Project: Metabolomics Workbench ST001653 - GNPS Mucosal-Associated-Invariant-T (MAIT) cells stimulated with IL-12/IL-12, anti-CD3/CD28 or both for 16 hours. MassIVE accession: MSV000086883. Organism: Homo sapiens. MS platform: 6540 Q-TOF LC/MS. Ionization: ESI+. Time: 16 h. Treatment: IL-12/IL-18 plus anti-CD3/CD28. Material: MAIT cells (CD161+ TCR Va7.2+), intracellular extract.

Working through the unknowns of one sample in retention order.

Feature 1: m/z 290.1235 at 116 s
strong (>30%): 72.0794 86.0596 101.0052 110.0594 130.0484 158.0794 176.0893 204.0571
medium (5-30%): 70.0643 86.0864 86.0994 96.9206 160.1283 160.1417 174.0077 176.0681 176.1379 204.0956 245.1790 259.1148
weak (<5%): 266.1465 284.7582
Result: Precursor loses C6H12O6 to 110.0594. By mass alone: 86.0596 C4H8NO+, 70.0643 C4H8N+. Commonly read as 70.0643 (proline immonium), though other structures fit.

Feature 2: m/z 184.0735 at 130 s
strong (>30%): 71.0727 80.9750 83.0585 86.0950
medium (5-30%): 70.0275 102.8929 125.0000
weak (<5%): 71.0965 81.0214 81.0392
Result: The ion is C5H15NO4P+.

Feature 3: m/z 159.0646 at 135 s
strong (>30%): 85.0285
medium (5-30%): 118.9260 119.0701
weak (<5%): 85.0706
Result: Tentative composition C7H11O4+. (p = 0.61)

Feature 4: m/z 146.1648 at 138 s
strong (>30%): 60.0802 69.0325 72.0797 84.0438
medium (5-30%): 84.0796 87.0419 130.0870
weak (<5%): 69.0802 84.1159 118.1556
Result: Tentative composition C7H20N3+. Much of the strong signal is not assigned to this ion.

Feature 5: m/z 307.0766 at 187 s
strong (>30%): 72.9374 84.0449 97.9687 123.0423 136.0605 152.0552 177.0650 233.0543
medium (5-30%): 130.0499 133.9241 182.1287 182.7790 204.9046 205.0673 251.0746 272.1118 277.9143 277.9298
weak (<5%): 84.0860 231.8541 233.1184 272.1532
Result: By mass alone: 130.0499 C5H8NO3+, 84.0449 C4H6NO+. Commonly read as 84.0449 (glutamate or glutamine fragment), though other structures fit.

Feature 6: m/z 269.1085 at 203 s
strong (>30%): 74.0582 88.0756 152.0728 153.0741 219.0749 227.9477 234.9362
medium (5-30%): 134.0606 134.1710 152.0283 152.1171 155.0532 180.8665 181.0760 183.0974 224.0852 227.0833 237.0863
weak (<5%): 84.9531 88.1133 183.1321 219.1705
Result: By mass alone: 88.0756 C4H10NO+.

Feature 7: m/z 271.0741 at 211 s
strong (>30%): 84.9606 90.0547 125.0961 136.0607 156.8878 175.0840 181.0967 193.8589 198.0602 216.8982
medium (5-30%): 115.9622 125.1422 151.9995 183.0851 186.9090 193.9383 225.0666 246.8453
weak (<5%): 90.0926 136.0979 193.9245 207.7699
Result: By mass alone: 125.0961 C8H13O+, 90.0547 C3H8NO2+.

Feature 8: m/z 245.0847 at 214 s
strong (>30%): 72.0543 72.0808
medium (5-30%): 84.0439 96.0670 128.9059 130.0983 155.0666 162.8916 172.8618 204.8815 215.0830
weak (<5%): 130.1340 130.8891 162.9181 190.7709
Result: Unknown.

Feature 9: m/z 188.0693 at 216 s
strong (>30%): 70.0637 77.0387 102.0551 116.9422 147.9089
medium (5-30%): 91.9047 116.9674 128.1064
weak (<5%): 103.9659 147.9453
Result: By mass alone: 77.0387 C6H5+.

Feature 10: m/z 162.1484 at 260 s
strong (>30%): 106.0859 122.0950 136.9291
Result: C8H20NO2+; most likely C8H19NO2 as [M+H]+. No structure assigned. Much of the strong signal is not assigned to this ion.

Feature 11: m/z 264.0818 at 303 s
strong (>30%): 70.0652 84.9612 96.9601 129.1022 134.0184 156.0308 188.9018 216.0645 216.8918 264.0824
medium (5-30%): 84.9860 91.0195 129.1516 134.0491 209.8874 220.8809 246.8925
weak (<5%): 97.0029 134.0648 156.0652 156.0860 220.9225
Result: By mass alone: 70.0652 C4H8N+. Commonly read as 70.0652 (proline immonium), though other structures fit.

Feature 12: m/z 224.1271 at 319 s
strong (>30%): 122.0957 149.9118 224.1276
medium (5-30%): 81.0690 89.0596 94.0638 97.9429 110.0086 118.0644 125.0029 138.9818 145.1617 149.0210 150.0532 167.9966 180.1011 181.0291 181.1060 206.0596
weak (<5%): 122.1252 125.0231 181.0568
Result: By mass alone: 122.0957 C8H12N+, 118.0644 C8H8N+, 89.0596 C4H9O2+, 81.0690 C6H9+. Commonly read as 89.0596 (polyethylene glycol unit), though other structures fit.

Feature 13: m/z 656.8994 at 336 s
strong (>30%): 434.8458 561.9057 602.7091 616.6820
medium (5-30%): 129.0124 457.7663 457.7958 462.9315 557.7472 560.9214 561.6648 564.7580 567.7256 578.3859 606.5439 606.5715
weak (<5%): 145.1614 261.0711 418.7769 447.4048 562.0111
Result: Likely inorganic or metal-containing ion. (p = 0.65)

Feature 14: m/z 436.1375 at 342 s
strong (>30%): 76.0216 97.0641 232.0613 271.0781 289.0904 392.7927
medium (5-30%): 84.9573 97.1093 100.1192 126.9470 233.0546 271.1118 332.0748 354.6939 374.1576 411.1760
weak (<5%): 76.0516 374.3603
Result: Ranked ion formulas (unconfirmed): C16H26N3O9S+, score 0.12.

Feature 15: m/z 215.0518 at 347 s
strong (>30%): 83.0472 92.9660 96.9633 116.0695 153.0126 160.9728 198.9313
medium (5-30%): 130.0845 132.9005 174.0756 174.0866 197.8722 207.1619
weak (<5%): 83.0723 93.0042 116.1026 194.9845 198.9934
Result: Unassigned.

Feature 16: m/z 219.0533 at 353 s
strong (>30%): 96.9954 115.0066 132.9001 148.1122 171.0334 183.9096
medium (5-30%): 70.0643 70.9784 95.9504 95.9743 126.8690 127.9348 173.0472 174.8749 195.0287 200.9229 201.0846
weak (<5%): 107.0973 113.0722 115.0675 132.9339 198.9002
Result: Precursor loses CH2O2 to 173.0472. By mass alone: 70.0643 C4H8N+.

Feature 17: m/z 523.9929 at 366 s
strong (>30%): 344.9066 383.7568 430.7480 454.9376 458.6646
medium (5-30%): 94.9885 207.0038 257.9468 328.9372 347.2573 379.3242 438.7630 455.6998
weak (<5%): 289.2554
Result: Likely inorganic or metal-containing ion. (p = 0.65)

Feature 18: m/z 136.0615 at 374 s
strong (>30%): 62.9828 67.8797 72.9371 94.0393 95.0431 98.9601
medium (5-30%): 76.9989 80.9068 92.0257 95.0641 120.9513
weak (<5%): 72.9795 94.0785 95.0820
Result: Tentative composition C5H6N5+. Much of the strong signal is not assigned to this ion.

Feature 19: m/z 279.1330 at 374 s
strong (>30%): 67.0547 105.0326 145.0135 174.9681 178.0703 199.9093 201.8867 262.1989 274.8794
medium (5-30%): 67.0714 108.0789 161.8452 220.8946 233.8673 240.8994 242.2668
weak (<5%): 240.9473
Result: By mass alone: 67.0547 C5H7+.

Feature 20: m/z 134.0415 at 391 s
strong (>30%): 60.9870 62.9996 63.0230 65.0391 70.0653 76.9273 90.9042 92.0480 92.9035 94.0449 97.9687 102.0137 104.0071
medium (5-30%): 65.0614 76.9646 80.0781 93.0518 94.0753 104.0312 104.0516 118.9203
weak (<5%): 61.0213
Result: Unknown.

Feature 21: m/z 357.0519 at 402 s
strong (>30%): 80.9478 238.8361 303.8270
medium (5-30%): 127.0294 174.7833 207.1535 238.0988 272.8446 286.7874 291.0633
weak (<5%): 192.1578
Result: Likely inorganic or metal-containing ion. (p = 0.65)

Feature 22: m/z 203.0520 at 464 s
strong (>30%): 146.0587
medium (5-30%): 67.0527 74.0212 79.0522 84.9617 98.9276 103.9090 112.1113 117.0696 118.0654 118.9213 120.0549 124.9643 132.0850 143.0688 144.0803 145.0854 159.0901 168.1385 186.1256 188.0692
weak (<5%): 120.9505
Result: By mass alone: 120.0549 C6H6N3+, 117.0696 C9H9+.
